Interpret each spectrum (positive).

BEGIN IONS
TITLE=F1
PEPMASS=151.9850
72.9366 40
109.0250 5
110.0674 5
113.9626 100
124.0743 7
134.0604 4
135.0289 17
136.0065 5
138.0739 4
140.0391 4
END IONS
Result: Likely inorganic or metal-containing ion. RT = 1.4 min

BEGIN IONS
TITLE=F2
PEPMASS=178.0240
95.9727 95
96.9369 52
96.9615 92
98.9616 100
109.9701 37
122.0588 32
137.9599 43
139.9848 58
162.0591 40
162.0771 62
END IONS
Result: Likely inorganic or metal-containing ion. RT = 1.3 min

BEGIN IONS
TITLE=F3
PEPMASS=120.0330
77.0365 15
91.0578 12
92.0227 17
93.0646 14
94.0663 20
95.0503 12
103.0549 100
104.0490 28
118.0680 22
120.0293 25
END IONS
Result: No confident match or formula. RT = 1.3 min

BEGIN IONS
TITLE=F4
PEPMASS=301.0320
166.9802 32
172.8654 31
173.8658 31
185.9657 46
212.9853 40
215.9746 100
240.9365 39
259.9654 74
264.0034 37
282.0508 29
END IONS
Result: Likely inorganic or metal-containing ion. RT = 1.2 min

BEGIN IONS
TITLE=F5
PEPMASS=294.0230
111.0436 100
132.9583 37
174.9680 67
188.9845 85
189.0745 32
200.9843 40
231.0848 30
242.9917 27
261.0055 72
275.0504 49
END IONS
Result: No annotation. RT = 1.1 min

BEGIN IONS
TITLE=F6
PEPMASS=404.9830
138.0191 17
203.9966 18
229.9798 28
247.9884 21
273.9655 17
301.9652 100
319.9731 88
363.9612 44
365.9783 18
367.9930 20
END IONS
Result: Likely inorganic or metal-containing ion. RT = 1.2 min

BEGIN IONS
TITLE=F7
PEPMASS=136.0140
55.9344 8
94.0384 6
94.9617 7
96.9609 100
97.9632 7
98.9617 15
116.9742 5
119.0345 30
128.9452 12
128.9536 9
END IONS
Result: Likely inorganic or metal-containing ion. RT = 1.4 min

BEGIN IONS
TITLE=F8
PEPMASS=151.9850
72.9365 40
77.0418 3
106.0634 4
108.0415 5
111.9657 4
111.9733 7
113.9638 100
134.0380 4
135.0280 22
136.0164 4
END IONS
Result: Likely inorganic or metal-containing ion. RT = 1.4 min

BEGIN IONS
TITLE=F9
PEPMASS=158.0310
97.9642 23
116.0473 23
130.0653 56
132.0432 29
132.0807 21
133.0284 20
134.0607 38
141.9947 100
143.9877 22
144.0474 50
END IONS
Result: Unknown. RT = 1.3 min

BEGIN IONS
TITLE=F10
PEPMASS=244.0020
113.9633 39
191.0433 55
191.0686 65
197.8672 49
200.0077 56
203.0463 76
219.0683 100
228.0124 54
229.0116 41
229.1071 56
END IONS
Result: Not annotated. RT = 1.3 min

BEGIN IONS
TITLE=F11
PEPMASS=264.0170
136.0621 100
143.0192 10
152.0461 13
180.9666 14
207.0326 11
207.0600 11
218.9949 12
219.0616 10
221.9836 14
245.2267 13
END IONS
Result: Losses from the precursor: CH3NO to 218.9949. RT = 1.3 min

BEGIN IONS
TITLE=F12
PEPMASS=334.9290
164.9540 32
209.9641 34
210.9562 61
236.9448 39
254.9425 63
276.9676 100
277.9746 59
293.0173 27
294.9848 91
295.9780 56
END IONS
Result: Likely inorganic or metal-containing ion. RT = 1.2 min

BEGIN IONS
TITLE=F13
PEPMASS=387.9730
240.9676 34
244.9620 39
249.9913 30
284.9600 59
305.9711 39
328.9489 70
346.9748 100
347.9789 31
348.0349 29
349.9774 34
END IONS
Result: Likely inorganic or metal-containing ion. RT = 1.2 min

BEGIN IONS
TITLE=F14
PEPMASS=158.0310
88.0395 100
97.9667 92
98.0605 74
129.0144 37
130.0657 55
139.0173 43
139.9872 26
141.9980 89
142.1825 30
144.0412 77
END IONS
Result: Fragments with one fitting formula: 88.0395 C3H6NO2+. RT = 1.2 min

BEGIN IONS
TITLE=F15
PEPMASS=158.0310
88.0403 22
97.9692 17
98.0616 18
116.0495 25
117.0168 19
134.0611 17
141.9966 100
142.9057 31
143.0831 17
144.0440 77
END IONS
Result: Unassigned. RT = 1.2 min

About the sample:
Source: Lecanicillium psalliotae
Mass spectrometer: Xevo TQ MS
Study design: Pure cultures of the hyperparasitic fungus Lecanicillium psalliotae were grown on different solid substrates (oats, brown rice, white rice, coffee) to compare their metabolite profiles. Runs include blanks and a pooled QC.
Strain: H35
Medium: brown rice
Study: L psaliote H35 pure compared on three substrates
Tags: Hyperparasite fungi
Accession: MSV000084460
